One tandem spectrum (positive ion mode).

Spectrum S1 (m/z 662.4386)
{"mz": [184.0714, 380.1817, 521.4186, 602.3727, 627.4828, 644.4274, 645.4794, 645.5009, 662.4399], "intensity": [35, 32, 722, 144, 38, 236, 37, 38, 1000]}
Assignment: Mass differences fit H2O to 644.4274, C2H8NO4P to 521.4186. No formula scored well. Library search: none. Eluted at 188 s.

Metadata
Species: Mus musculus
Run details: medium: high fat diet for 10 weeks; method: QTOF positive mode; material: liver; genotype: wild type
Study: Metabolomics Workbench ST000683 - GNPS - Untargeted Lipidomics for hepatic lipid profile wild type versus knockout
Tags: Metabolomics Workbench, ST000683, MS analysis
